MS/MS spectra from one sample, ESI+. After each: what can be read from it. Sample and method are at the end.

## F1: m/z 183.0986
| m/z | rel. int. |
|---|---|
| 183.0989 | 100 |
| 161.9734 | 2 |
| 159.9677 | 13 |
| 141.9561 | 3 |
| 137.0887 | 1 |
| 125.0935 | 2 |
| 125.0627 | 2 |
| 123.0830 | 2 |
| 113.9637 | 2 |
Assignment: Reads as inorganic or metal-containing ion. Confidence 0.80. It comes off at 48 s.

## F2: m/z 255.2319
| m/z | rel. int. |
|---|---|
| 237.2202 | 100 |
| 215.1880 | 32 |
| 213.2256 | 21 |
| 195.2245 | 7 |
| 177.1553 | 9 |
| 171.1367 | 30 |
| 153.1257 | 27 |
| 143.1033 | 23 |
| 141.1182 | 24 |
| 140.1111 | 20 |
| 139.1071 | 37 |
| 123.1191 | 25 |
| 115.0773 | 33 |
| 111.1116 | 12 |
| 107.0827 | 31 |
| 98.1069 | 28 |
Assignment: A weak lead: FA 16:1, C16H30O2, [M+H]+. Much of the strong signal is not assigned to this ion. It comes off at 49 s.

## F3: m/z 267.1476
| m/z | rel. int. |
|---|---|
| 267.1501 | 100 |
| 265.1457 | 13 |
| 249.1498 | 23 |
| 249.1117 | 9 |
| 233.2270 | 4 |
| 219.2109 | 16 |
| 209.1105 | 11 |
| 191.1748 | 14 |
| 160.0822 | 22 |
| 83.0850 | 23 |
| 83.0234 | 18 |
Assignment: Low-mass fragments fit 83.0850 C6H11+, 83.0234 C3H3N2O+. It comes off at 60 s.

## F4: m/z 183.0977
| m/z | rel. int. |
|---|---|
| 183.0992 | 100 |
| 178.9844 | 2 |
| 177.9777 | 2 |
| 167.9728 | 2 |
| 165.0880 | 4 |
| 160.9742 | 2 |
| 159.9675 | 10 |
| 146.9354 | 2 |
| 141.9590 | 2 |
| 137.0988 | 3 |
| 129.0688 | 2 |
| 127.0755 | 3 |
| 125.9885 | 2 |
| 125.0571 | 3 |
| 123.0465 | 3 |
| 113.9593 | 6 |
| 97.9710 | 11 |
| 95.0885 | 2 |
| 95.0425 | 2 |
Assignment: Reads as inorganic or metal-containing ion. This scan alone may not settle the call. Confidence 0.77. It comes off at 68 s.

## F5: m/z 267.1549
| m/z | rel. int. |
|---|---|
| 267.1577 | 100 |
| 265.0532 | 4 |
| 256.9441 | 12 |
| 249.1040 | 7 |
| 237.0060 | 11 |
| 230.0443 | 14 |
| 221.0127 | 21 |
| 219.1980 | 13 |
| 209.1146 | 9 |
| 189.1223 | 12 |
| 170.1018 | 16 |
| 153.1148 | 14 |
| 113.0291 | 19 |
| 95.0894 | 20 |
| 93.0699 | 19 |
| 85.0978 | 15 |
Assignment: Best ion formula, uncertain: C13H24NaO4+. This scan alone may not settle the call. Much of the strong signal is not assigned to this ion. It comes off at 72 s.

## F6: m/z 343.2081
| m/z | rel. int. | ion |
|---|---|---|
| 315.2100 | 9 |  |
| 314.1487 | 4 |  |
| 307.2331 | 8 |  |
| 301.1236 | 2 |  |
| 286.1389 | 10 |  |
| 270.0598 | 6 |  |
| 259.1275 | 9 |  |
| 235.0802 | 5 |  |
| 209.0723 | 7 |  |
| 201.1320 | 7 |  |
| 194.9757 | 12 |  |
| 185.1170 | 15 | C10H17O3+ |
| 184.1040 | 20 |  |
| 183.0980 | 100 | C8H16NaO3+ |
| 181.0820 | 7 | C8H14NaO3+ |
| 181.0483 | 12 |  |
| 177.1771 | 2 |  |
| 167.0293 | 7 |  |
| 163.0748 | 27 | C10H11O2+ |
| 143.1021 | 12 |  |
| 107.0841 | 5 |  |
Assignment: Best ion formula, uncertain: C16H32NaO6+. This scan alone may not settle the call. Confidence 0.89. It comes off at 73 s.

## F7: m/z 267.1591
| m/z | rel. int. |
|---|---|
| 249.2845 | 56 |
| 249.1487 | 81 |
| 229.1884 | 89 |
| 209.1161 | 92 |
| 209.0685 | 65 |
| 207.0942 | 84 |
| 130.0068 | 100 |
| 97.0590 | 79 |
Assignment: Best ion formula, uncertain: C15H23O4+. This scan alone may not settle the call. It comes off at 78 s.

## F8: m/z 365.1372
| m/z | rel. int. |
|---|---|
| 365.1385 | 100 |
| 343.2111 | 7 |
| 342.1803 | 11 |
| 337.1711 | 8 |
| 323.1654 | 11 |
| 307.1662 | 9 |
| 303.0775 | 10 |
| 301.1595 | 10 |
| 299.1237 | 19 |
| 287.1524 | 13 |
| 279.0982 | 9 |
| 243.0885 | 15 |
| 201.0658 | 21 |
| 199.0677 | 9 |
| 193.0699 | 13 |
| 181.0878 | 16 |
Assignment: Best ion formula, uncertain: C20H22NaO5+. This ion alone may not settle the call. It comes off at 86 s.

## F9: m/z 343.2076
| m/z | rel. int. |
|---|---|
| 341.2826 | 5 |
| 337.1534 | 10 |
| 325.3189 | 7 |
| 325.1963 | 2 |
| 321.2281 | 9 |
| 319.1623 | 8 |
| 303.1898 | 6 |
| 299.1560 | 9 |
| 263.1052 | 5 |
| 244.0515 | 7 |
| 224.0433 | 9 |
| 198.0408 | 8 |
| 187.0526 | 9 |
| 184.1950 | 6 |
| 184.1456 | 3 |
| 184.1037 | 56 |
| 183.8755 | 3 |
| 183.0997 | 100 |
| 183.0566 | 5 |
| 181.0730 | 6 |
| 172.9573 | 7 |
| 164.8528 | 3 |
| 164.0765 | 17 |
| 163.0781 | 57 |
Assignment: Best ion formula, uncertain: C16H32NaO6+. This scan alone may not settle the call. Much of the strong signal is not assigned to this ion. It comes off at 86 s.

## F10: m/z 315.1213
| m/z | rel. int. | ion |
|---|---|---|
| 313.2421 | 13 |  |
| 313.2126 | 9 |  |
| 297.0913 | 8 |  |
| 297.0226 | 10 |  |
| 293.1940 | 15 |  |
| 285.0977 | 11 |  |
| 282.1794 | 12 |  |
| 237.2444 | 13 |  |
| 225.2183 | 14 |  |
| 219.2081 | 13 |  |
| 149.1030 | 4 |  |
| 149.0592 | 100 | C9H9O2+ (piece *CCOC(=O)c1ccccc1) |
| 107.0696 | 16 | C4H11O3+ |
| 105.0336 | 13 | C7H5O+ benzoyl |
Assignment: Likely Diethylene glycol dibenzoate, O=C(OCCOCCOC(=O)c1ccccc1)c1ccccc1 (C18H18O5, [M+H]+). This scan alone may not settle the call. Confidence 0.87. It comes off at 86 s.
Ranked candidates for C18H18O5 [M+H]+: Diethylene glycol dibenzoate, O=C(OCCOCCOC(=O)c1ccccc1)c1ccccc1 (0.87); something else (0.13)

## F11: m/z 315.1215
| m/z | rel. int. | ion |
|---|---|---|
| 313.2161 | 6 |  |
| 313.1335 | 6 |  |
| 299.1835 | 6 |  |
| 281.0843 | 13 |  |
| 277.9252 | 6 |  |
| 271.1635 | 8 |  |
| 255.1163 | 3 |  |
| 228.0361 | 12 |  |
| 227.0567 | 10 |  |
| 197.0787 | 6 |  |
| 157.0855 | 19 | C8H13O3+ |
| 149.0600 | 100 | C9H9O2+ |
| 105.0362 | 12 |  |
Assignment: Tentatively Diethylene glycol dibenzoate, O=C(OCCOCCOC(=O)c1ccccc1)c1ccccc1 (C18H18O5, [M+H]+). Confidence 0.57. It comes off at 87 s.
Ranked candidates for C18H18O5 [M+H]+: Diethylene glycol dibenzoate, O=C(OCCOCCOC(=O)c1ccccc1)c1ccccc1 (0.57); something else (0.43)

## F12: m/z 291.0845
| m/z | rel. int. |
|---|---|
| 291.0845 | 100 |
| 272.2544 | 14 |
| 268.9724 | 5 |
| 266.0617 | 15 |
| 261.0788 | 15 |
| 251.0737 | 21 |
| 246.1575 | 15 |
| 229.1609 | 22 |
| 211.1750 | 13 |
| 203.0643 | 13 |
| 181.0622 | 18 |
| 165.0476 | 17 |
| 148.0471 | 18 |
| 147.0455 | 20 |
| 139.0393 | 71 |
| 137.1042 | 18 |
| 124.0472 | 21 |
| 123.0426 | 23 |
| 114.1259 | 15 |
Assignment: Likely formula C15H14O6 ([M+H]+, ion C15H15O6+). It comes off at 87 s.

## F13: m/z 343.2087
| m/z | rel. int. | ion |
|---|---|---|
| 319.1654 | 5 |  |
| 313.2194 | 5 |  |
| 301.1562 | 3 |  |
| 288.1972 | 3 |  |
| 283.0976 | 3 |  |
| 264.1993 | 2 |  |
| 257.1076 | 2 |  |
| 227.1470 | 3 |  |
| 199.1622 | 3 |  |
| 184.1010 | 16 |  |
| 183.0992 | 100 | C8H16NaO3+ |
| 181.0479 | 3 |  |
| 163.0781 | 19 |  |
| 106.0299 | 3 |  |
Assignment: Best ion formula, uncertain: C16H32NaO6+. This scan alone may not settle the call. Confidence 0.79. It comes off at 88 s.

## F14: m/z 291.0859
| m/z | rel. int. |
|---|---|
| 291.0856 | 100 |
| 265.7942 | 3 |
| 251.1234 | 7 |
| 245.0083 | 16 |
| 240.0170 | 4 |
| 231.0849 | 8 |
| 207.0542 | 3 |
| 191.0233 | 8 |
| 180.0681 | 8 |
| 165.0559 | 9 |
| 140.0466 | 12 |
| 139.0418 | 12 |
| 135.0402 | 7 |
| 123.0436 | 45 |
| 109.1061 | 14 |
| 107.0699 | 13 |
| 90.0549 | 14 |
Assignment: Likely formula C15H14O6 ([M+H]+, ion C15H15O6+). It comes off at 90 s.

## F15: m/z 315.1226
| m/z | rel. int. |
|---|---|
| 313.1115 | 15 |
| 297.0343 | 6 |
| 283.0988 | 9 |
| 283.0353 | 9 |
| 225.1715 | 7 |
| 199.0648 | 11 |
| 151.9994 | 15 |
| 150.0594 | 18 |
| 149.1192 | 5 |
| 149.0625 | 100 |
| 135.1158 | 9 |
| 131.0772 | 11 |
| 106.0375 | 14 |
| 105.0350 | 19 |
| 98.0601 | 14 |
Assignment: Ion formula C18H19O5+; adduct and structure open. This scan alone may not settle the call. Much of the strong signal is not assigned to this ion. It comes off at 90 s.

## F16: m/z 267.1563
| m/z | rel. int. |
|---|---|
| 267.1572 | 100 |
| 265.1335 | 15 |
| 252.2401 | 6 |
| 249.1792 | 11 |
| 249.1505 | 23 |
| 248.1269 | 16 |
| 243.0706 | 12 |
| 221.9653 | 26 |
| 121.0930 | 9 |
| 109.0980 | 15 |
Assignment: Best ion formula, uncertain: C15H23O4+. This scan alone may not settle the call. It comes off at 90 s.

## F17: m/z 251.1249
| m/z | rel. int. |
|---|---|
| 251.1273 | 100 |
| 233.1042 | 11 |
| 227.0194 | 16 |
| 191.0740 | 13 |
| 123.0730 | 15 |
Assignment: Best ion formula, uncertain: C12H20NaO4+. This scan alone may not settle the call. It comes off at 97 s.

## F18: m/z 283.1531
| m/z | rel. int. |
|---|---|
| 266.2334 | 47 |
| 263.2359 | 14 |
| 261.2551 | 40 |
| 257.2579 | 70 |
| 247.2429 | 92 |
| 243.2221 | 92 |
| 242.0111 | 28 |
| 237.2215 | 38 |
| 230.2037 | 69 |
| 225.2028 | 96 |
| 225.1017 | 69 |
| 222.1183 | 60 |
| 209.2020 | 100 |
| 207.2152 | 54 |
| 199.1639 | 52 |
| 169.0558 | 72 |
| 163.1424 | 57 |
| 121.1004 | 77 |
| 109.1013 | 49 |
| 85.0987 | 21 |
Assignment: Losses from the precursor: C6H10O5 to 121.1004. Low-mass fragments fit 109.1013 C8H13+. It comes off at 97 s.

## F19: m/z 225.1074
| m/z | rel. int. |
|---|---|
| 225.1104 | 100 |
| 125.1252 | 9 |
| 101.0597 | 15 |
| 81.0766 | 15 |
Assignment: Best ion formula, uncertain: C10H18NaO4+. This scan alone may not settle the call. It comes off at 98 s.

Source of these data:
MS platform: maXis
Study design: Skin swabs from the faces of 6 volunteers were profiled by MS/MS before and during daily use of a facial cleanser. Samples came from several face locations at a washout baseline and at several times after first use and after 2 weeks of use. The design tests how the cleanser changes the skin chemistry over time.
Run type: blank
Study: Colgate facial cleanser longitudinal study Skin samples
Keywords: Facial cleanser, skin, temporal
Accession: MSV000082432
